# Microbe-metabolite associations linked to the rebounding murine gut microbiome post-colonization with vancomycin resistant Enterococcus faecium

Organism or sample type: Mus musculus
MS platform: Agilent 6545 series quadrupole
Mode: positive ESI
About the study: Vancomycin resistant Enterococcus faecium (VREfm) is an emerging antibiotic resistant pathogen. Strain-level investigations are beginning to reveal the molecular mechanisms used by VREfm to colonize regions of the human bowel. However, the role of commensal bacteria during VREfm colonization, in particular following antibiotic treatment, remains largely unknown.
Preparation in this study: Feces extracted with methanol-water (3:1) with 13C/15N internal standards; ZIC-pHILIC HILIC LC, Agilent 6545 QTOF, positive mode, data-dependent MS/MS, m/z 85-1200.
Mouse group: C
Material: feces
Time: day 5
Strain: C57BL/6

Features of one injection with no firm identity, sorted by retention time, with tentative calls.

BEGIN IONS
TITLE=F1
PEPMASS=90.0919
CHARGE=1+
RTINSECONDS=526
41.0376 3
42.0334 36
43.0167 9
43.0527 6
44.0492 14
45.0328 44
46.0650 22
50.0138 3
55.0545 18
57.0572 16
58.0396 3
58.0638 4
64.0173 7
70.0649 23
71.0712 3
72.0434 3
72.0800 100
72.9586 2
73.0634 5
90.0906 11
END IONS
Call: [M+H]+ of C4H11NO; best candidate, uncertain: Dimethylethanolamine, CN(C)CCO. Confidence 0.56.
Ranked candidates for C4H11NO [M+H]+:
- Dimethylethanolamine, CN(C)CCO (56%)
- 3-aminobutan-2-ol, CC(N)C(C)O (15%)
- something else (29%)
Annotated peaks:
- 90.0906 precursor
- 72.0800 C4H10N+ (H2O lost)
- 55.0545 C4H7+ (H2O + NH3 lost)
- 46.0650 C2H8N+ (C2H4O lost)
- 45.0328 C2H5O+ (C2H7N lost)
- 44.0492 C2H6N+ (C2H6O lost)
- 42.0334 C2H4N+ (C2H8O lost)

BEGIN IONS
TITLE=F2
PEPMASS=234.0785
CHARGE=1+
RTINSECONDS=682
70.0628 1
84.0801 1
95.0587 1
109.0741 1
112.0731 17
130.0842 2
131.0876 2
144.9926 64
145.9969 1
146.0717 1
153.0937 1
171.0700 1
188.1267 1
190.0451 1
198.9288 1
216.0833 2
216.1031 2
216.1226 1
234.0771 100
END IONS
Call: Ion C7H17NNaO4S+, likely [M+Na]+ of C7H17NO4S; structure open. Confidence 0.85.
Ranked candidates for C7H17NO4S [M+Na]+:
- C[N+](C)(CCO)CCCS(=O)(=O)[O-] (32%)
- something else (68%)
Annotated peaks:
- 234.0771 precursor
- 144.9926 C3H6NaO3S+ (C4H11NO lost)
- 112.0731 C4H11NNaO+

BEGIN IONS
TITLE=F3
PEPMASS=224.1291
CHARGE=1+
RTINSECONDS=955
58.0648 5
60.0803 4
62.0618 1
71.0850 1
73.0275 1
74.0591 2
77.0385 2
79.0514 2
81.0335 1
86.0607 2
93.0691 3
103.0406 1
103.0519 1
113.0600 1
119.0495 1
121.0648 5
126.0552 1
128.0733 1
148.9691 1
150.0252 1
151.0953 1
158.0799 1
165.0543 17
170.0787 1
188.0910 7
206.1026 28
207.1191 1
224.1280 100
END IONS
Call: Ion formula C12H18NO3+; adduct and structure open. This scan alone may not settle the call.

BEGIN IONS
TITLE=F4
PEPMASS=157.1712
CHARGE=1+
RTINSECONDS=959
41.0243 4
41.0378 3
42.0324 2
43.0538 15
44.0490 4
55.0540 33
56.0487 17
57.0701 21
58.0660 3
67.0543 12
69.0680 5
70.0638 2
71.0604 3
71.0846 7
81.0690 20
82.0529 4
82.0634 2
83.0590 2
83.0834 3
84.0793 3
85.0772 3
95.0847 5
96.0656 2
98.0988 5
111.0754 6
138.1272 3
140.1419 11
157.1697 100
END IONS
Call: Ion formula probably C9H21N2+. Confidence 0.56.
Annotated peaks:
- 157.1697 precursor
- 81.0690 C6H9+ (C3H12N2 lost)
- 71.0846 C5H11+ (C4H10N2 lost)
- 71.0604 C3H7N2+ (C6H14 lost)
- 67.0543 C5H7+ (C4H14N2 lost)
- 58.0660 C3H8N+ (C6H13N lost)
- 57.0701 C4H9+
- 56.0487 C3H6N+
- 55.0540 C4H7+
- 44.0490 C2H6N+
- 43.0538 C3H7+
- 41.0378 C3H5+

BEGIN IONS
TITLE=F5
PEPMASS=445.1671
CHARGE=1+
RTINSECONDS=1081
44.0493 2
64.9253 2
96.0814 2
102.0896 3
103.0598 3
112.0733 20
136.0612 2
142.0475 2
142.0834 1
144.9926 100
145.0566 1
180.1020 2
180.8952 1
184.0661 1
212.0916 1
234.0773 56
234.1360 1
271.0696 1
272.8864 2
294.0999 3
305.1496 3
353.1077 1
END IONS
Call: Ion formula probably C14H34N2NaO8S2+. Confidence 0.69.
Annotated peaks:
- 234.0773 C7H17NNaO4S+
- 112.0733 C4H11NNaO+

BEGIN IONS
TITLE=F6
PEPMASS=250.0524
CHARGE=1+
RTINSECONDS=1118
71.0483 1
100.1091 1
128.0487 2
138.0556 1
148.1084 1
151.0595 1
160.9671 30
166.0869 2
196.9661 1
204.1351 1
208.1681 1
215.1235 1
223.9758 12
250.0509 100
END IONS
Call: Reads as inorganic or metal-containing ion. Confidence 0.80.

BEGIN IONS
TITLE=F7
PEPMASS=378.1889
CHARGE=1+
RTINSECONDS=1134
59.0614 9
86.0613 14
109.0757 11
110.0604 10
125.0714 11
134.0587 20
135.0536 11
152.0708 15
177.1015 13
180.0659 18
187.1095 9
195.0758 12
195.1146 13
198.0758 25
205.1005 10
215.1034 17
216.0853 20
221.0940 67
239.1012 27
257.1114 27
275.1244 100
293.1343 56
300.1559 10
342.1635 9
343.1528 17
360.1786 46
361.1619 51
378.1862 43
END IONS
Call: Fragments with one fitting formula: 152.0708 C8H10NO2+, 109.0757 C6H9N2+. Formula candidates: C14H25N7NaO4+ (64% of fragment height).

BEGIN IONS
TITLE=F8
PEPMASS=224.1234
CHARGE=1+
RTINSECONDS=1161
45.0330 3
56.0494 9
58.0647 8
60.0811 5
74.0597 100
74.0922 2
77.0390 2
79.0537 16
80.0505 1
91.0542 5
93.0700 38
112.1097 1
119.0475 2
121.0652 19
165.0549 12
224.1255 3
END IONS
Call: Fragments with one fitting formula: 93.0700 C7H9+, 91.0542 C7H7+, 74.0597 C3H8NO+, 58.0647 C3H8N+, 56.0494 C3H6N+.

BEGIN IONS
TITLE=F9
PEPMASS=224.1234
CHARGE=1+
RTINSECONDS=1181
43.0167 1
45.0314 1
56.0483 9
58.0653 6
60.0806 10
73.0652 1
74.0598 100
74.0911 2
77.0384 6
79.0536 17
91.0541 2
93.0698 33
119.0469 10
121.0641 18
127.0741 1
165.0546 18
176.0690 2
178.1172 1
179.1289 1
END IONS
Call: Fragments with one fitting formula: 93.0698 C7H9+, 74.0598 C3H8NO+, 60.0806 C3H10N+, 58.0653 C3H8N+.

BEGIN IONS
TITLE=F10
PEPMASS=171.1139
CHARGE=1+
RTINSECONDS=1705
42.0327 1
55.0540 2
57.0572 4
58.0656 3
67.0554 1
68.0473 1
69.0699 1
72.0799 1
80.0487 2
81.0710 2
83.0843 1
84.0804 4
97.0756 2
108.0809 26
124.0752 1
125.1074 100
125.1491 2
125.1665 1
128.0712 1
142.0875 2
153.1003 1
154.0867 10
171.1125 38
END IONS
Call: Ion C8H15N2O2+, likely [M+H]+ of C8H14N2O2; structure open. Confidence 0.89.
Annotated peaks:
- 171.1125 precursor
- 154.0867 C8H12NO2+ (NH3 lost)
- 125.1074 C7H13N2+ (CH2O2 lost)
- 108.0809 C7H10N+ (CH5NO2 lost)
- 84.0804 C5H10N+ (C3H5NO2 lost)
